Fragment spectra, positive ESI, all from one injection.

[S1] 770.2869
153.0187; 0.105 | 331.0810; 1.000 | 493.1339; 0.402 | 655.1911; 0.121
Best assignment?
Ion formula probably C35H48NO18+. This ion alone may not settle the call. Retention time: 4.8 min.
Assigned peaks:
- 655.1911 = C32H33NO14+•
- 493.1339 = C23H25O12+
- 331.0810 = C17H15O7+
- 153.0187 = C7H5O4+

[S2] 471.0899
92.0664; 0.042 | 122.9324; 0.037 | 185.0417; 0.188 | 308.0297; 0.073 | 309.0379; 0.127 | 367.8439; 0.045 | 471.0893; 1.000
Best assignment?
Likely Kaempferol-3-O-glucoside, O=c1c(OC2OC(CO)C(O)C(O)C2O)c(-c2ccc(O)cc2)oc2cc(O)cc(O)c12 or a close isomer (C21H20O11, [M+Na]+). Class: Flavonoids. Retention time: 4.7 min.
Chance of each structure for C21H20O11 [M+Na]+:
- Kaempferol-3-O-glucoside, O=c1c(OC2OC(CO)C(O)C(O)C2O)c(-c2ccc(O)cc2)oc2cc(O)cc(O)c12 (79%)
- kaempferol 3-O-glucofuranoside, O=c1c(OC2OC(C(O)CO)C(O)C2O)c(-c2ccc(O)cc2)oc2cc(O)cc(O)c12 (4%)
- none of these (17%)
Assigned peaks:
- 471.0893 = C21H20NaO11+ (precursor)
- 309.0379 = C15H10NaO6+
- 308.0297 = C15H9NaO6+•
- 185.0417 = C6H10NaO5+

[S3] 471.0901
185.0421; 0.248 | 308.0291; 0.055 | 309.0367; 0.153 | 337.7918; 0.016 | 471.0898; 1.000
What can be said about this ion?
Likely Kaempferol-3-O-glucoside, O=c1c(OC2OC(CO)C(O)C(O)C2O)c(-c2ccc(O)cc2)oc2cc(O)cc(O)c12 or a close isomer (C21H20O11, [M+Na]+). Class: Flavonoids. Retention time: 4.7 min.
Chance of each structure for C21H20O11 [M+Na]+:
- Kaempferol-3-O-glucoside, O=c1c(OC2OC(CO)C(O)C(O)C2O)c(-c2ccc(O)cc2)oc2cc(O)cc(O)c12 (81%)
- kaempferol 3-O-glucofuranoside, O=c1c(OC2OC(C(O)CO)C(O)C2O)c(-c2ccc(O)cc2)oc2cc(O)cc(O)c12 (4%)
- none of these (15%)
Assigned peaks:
- 471.0898 = C21H20NaO11+ (precursor)
- 309.0367 = C15H10NaO6+
- 308.0291 = C15H9NaO6+•
- 185.0421 = C6H10NaO5+

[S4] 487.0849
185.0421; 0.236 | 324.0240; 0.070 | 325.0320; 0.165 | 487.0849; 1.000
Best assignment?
Tentatively Hyperoside, O=c1c(OC2OC(CO)C(O)C(O)C2O)c(-c2ccc(O)c(O)c2)oc2cc(O)cc(O)c12 or a related isomer (C21H20O12, [M+Na]+). Class: Flavonoids. Retention time: 4.5 min.
Chance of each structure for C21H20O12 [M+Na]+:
- Hyperoside, O=c1c(OC2OC(CO)C(O)C(O)C2O)c(-c2ccc(O)c(O)c2)oc2cc(O)cc(O)c12 (65%)
- Isoquercitroside, O=c1c(OC2OC(C(O)CO)C(O)C2O)c(-c2ccc(O)c(O)c2)oc2cc(O)cc(O)c12 (8%)
- none of these (27%)
Assigned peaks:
- 487.0849 = C21H20NaO12+ (precursor)
- 325.0320 = C15H10NaO7+
- 324.0240 = C15H9NaO7+•
- 185.0421 = C6H10NaO5+

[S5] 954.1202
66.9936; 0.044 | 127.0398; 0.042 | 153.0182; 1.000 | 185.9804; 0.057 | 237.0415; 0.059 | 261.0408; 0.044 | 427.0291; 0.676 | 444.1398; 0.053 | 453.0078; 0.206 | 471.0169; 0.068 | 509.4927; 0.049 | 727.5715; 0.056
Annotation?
Ion formula probably C41H32NO26+. Retention time: 4.6 min.
Chance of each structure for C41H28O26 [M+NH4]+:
- O=C(OC1C(O)OC2COC(=O)c3cc4c(c(O)c3-c3c(cc(O)c(O)c3O)C(=O)OC2C1OC(=O)c1cc(O)c(O)c(O)c1)OC(=O)c1cc(O)c(O)c(O)c1O4)c1cc(O)c(O)c(O)c1 (in silico) (12%)
- none of these (88%)
Assigned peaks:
- 444.1398 = C33H18NO+
- 427.0291 = C20H11O11+
- 153.0182 = C7H5O4+
- 127.0398 = C6H7O3+

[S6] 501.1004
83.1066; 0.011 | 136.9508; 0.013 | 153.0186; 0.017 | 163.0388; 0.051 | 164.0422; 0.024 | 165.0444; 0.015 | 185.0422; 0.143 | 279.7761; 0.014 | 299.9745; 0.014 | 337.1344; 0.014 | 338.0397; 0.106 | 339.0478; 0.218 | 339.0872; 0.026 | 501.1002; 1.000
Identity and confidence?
Tentatively Isorhamnetin-3-O-glucoside, COc1cc(-c2oc3cc(O)cc(O)c3c(=O)c2OC2OC(CO)C(O)C(O)C2O)ccc1O or a related isomer (C22H22O12, [M+Na]+). Class: Flavonoids. Retention time: 4.8 min.
Chance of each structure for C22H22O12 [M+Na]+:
- Isorhamnetin-3-O-glucoside, COc1cc(-c2oc3cc(O)cc(O)c3c(=O)c2OC2OC(CO)C(O)C(O)C2O)ccc1O (62%)
- Rhamnetin 3-galactoside, COc1cc(O)c2c(=O)c(OC3OC(CO)C(O)C(O)C3O)c(-c3ccc(O)c(O)c3)oc2c1 (20%)
- none of these (18%)
Assigned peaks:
- 501.1002 = C22H22NaO12+ (precursor)
- 339.0872 = C19H15O6+
- 339.0478 = C16H12NaO7+
- 338.0397 = C16H11NaO7+•
- 185.0422 = C6H10NaO5+
- 163.0388 = C9H7O3+
- 153.0186 = C7H5O4+

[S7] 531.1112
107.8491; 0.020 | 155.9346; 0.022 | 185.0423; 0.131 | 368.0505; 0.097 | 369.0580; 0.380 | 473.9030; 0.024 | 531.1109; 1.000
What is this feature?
Likely Syringetin-3-O-glucoside, COc1cc(-c2oc3cc(O)cc(O)c3c(=O)c2OC2OC(CO)C(O)C(O)C2O)cc(OC)c1O or a close isomer (C23H24O13, [M+Na]+). Class: Flavonoids. Retention time: 4.8 min.
Chance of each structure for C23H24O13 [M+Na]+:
- Syringetin-3-O-glucoside, COc1cc(-c2oc3cc(O)cc(O)c3c(=O)c2OC2OC(CO)C(O)C(O)C2O)cc(OC)c1O (8%)
- eupatolitin 3-glucoside, COc1cc2oc(-c3ccc(O)c(O)c3)c(OC3OC(CO)C(O)C(O)C3O)c(=O)c2c(O)c1OC (4%)
- none of these (88%)
Assigned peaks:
- 531.1109 = C23H24NaO13+ (precursor)
- 369.0580 = C17H14NaO8+
- 368.0505 = C17H13NaO8+•
- 185.0423 = C6H10NaO5+

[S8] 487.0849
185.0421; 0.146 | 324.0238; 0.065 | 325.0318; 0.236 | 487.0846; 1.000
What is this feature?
Tentatively Hyperoside, O=c1c(OC2OC(CO)C(O)C(O)C2O)c(-c2ccc(O)c(O)c2)oc2cc(O)cc(O)c12 or a related isomer (C21H20O12, [M+Na]+). Class: Flavonoids. Retention time: 4.6 min.
Chance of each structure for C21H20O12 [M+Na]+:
- Hyperoside, O=c1c(OC2OC(CO)C(O)C(O)C2O)c(-c2ccc(O)c(O)c2)oc2cc(O)cc(O)c12 (65%)
- Isoquercitroside, O=c1c(OC2OC(C(O)CO)C(O)C2O)c(-c2ccc(O)c(O)c2)oc2cc(O)cc(O)c12 (8%)
- none of these (27%)
Assigned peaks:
- 487.0846 = C21H20NaO12+ (precursor)
- 325.0318 = C15H10NaO7+
- 324.0238 = C15H9NaO7+•
- 185.0421 = C6H10NaO5+

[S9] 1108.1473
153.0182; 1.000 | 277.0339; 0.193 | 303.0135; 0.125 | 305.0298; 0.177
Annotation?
Ion C48H38NO30+, likely [M+NH4]+ of C48H34O30; structure open. Class: Tannins. Retention time: 4.6 min.
Assigned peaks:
- 305.0298 = C14H9O8+
- 277.0339 = C13H9O7+
- 153.0182 = C7H5O4+

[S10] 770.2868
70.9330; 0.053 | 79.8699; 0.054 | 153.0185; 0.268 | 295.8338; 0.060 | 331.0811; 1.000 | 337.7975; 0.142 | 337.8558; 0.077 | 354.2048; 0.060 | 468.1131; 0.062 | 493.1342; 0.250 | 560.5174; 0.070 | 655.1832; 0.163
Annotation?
Ion formula probably C35H48NO18+. This ion alone may not settle the call. Retention time: 4.9 min.
Assigned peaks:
- 493.1342 = C23H25O12+
- 468.1131 = C20H22NO12+
- 331.0811 = C17H15O7+
- 153.0185 = C7H5O4+

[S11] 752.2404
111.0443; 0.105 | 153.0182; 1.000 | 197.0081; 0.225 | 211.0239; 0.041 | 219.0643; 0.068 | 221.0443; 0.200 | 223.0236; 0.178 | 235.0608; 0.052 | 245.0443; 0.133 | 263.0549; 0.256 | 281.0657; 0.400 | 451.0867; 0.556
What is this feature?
Candidate ion formulas, none certain: C34H42NO18+, score 0.90. Assuming C34H42NO18+: fragment formulas: 451.0867 C20H19O12+, 281.0657 C13H13O7+, 263.0549 C13H11O6+, 245.0443 C13H9O5+, 235.0608 C12H11O5+, 223.0236 C10H7O6+, 221.0443 C11H9O5+, 211.0239 C9H7O6+, 197.0081 C8H5O6+, 153.0182 C7H5O4+, 111.0443 C6H7O2+. Retention time: 5.0 min.

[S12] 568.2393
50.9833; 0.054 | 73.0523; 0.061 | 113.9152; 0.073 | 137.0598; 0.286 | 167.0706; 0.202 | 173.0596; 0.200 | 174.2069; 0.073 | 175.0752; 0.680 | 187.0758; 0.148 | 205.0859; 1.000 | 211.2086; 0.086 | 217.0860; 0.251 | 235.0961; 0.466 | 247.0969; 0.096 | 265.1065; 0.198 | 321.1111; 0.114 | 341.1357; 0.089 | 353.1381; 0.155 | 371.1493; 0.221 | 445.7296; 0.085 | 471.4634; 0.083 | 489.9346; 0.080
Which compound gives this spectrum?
Tentatively Isoeucommin A, COc1cc(C2OCC3C(c4cc(OC)c(O)c(OC)c4)OCC23)ccc1OC1OC(CO)C(O)C(O)C1O or a related isomer (C27H34O12, [M+NH4]+). Class: Lignan glycosides. Retention time: 4.6 min.
Chance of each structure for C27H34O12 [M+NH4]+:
- Isoeucommin A, COc1cc(C2OCC3C(c4cc(OC)c(O)c(OC)c4)OCC23)ccc1OC1OC(CO)C(O)C(O)C1O (26%)
- Eucommin A, COc1cc(C2OCC3C(c4cc(OC)c(OC5OC(CO)C(O)C(O)C5O)c(OC)c4)OCC23)ccc1O (11%)
- none of these (63%)
Assigned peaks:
- 371.1493 = C21H23O6+
- 265.1065 = C14H17O5+
- 247.0969 = C14H15O4+
- 235.0961 = C13H15O4+
- 217.0860 = C13H13O3+
- 205.0859 = C12H13O3+
- 187.0758 = C12H11O2+
- 175.0752 = C11H11O2+
- 173.0596 = C11H9O2+
- 167.0706 = C9H11O3+
- 137.0598 = C8H9O2+

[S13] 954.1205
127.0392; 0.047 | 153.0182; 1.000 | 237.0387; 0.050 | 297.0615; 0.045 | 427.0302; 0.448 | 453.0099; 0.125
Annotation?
Ion formula probably C41H32NO26+. Retention time: 4.5 min.
Chance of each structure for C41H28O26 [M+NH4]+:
- O=C(OC1C(O)OC2COC(=O)c3cc4c(c(O)c3-c3c(cc(O)c(O)c3O)C(=O)OC2C1OC(=O)c1cc(O)c(O)c(O)c1)OC(=O)c1cc(O)c(O)c(O)c1O4)c1cc(O)c(O)c(O)c1 (in silico) (12%)
- none of these (88%)
Assigned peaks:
- 427.0302 = C20H11O11+
- 297.0615 = C13H13O8+
- 237.0387 = C11H9O6+
- 153.0182 = C7H5O4+
- 127.0392 = C6H7O3+

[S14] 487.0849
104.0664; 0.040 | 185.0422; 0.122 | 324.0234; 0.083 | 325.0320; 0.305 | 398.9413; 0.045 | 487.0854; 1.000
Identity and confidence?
Likely Hyperoside, O=c1c(OC2OC(CO)C(O)C(O)C2O)c(-c2ccc(O)c(O)c2)oc2cc(O)cc(O)c12 or a close isomer (C21H20O12, [M+Na]+). Class: Flavonoids. Retention time: 4.6 min.
Chance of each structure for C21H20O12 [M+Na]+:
- Hyperoside, O=c1c(OC2OC(CO)C(O)C(O)C2O)c(-c2ccc(O)c(O)c2)oc2cc(O)cc(O)c12 (16%)
- Isoquercitroside, O=c1c(OC2OC(C(O)CO)C(O)C2O)c(-c2ccc(O)c(O)c2)oc2cc(O)cc(O)c12 (10%)
- O=c1c(OC2OC(CO)C(O)C(O)C2O)c(-c2ccc(O)cc2)oc2cc(O)c(O)c(O)c12 (3%)
- none of these (71%)
Assigned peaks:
- 487.0854 = C21H20NaO12+ (precursor)
- 325.0320 = C15H10NaO7+
- 185.0422 = C6H10NaO5+

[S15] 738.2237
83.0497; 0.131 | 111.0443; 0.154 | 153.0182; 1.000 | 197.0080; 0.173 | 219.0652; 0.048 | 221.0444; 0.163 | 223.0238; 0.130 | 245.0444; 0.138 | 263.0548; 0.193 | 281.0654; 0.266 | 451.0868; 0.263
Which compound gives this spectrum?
Candidate ion formulas, none certain: C33H40NO18+, score 0.74. Assuming C33H40NO18+: main product ions: 451.0868 C20H19O12+, 281.0654 C13H13O7+, 263.0548 C13H11O6+, 245.0444 C13H9O5+, 223.0238 C10H7O6+, 221.0444 C11H9O5+, 219.0652 C12H11O4+, 197.0080 C8H5O6+, 153.0182 C7H5O4+, 111.0443 C6H7O2+, 83.0497 C5H7O+. Retention time: 4.8 min.

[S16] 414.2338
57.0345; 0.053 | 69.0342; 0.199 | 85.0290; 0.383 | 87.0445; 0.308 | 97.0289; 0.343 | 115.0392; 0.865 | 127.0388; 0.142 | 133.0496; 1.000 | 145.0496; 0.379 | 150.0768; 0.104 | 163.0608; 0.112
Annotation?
Tentatively hexyl 6-O-pentopyranosylhexopyranoside, CCCCCCOC1OC(COC2OCC(O)C(O)C2O)C(O)C(O)C1O or a related isomer (C17H32O10, [M+NH4]+). Class: Fatty Acyls. Retention time: 4.6 min.
Chance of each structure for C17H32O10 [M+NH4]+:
- hexyl 6-O-pentopyranosylhexopyranoside, CCCCCCOC1OC(COC2OCC(O)C(O)C2O)C(O)C(O)C1O (59%)
- 1-Hexanol arabinosylglucoside, CCCCCCOC1OC(COC2OC(CO)C(O)C2O)C(O)C(O)C1O (3%)
- none of these (38%)
Assigned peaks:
- 163.0608 = C6H11O5+
- 150.0768 = C5H12NO4+
- 145.0496 = C6H9O4+
- 133.0496 = C5H9O4+
- 127.0388 = C6H7O3+
- 115.0392 = C5H7O3+
- 97.0289 = C5H5O2+
- 87.0445 = C4H7O2+
- 85.0290 = C4H5O2+
- 69.0342 = C4H5O+
- 57.0345 = C3H5O+

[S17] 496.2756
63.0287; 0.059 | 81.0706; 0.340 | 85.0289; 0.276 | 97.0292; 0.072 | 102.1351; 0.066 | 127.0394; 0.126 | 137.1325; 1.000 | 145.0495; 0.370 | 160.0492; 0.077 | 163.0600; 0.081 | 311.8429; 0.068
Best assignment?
Tentatively Jasminoside N, CC(C)=CCCC(C)=CCOC1OC(COC2OC(CO)C(O)C(O)C2O)C(O)C(O)C1O or a related isomer (C22H38O11, [M+NH4]+). Retention time: 4.9 min.
Chance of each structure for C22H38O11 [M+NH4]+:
- Jasminoside N, CC(C)=CCCC(C)=CCOC1OC(COC2OC(CO)C(O)C(O)C2O)C(O)C(O)C1O (12%)
- C=CC(C)(CCC=C(C)C)OC1OC(CO)C(OC2OC(CO)C(O)C(O)C2O)C(O)C1O (9%)
- CC(C)=CCCC(C)=CCOC1OC(CO)C(OC2OC(CO)C(O)C(O)C2O)C(O)C1O (6%)
- C=CC(C)(CCC=C(C)C)OC1OC(COC2OC(CO)C(O)C(O)C2O)C(O)C(O)C1O (in silico) (3%)
- none of these (70%)
Assigned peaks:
- 163.0600 = C6H11O5+
- 145.0495 = C6H9O4+
- 137.1325 = C10H17+
- 127.0394 = C6H7O3+
- 97.0292 = C5H5O2+
- 85.0289 = C4H5O2+
- 81.0706 = C6H9+

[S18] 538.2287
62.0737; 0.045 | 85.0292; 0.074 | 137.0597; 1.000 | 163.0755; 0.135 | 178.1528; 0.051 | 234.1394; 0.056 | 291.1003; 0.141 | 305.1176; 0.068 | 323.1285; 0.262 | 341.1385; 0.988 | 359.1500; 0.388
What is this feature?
Tentatively Matairesinoside, COc1cc(CC2COC(=O)C2Cc2ccc(OC3OC(CO)C(O)C(O)C3O)c(OC)c2)ccc1O or a related isomer (C26H32O11, [M+NH4]+). Class: Lignan glycosides. Retention time: 5.0 min.
Chance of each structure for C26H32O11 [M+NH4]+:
- Matairesinoside, COc1cc(CC2COC(=O)C2Cc2ccc(OC3OC(CO)C(O)C(O)C3O)c(OC)c2)ccc1O (52%)
- Styraxlignolide d, COc1cc(CC2C(=O)OCC2Cc2ccc(OC3OC(CO)C(O)C(O)C3O)c(OC)c2)ccc1O (8%)
- none of these (40%)
Assigned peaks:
- 359.1500 = C20H23O6+
- 341.1385 = C20H21O5+
- 163.0755 = C10H11O2+
- 137.0597 = C8H9O2+
- 85.0292 = C4H5O2+

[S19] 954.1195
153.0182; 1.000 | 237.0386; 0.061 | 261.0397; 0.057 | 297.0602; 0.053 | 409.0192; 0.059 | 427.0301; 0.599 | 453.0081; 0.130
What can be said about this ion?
Ion formula probably C41H32NO26+. Retention time: 4.6 min.
Chance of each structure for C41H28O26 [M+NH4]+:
- O=C(OC1C(O)OC2COC(=O)c3cc4c(c(O)c3-c3c(cc(O)c(O)c3O)C(=O)OC2C1OC(=O)c1cc(O)c(O)c(O)c1)OC(=O)c1cc(O)c(O)c(O)c1O4)c1cc(O)c(O)c(O)c1 (in silico) (12%)
- none of these (88%)
Assigned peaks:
- 427.0301 = C20H11O11+
- 297.0602 = C13H13O8+
- 261.0397 = C13H9O6+
- 153.0182 = C7H5O4+

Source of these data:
Species: Loropetalum chinense
Mass spectrometer: Orbitrap Fusion
Study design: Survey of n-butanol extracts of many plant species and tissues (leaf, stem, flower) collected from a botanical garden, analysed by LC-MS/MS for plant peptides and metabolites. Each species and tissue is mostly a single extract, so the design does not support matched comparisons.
Setting: botanical garden, adult live plants
Material: leaf
Data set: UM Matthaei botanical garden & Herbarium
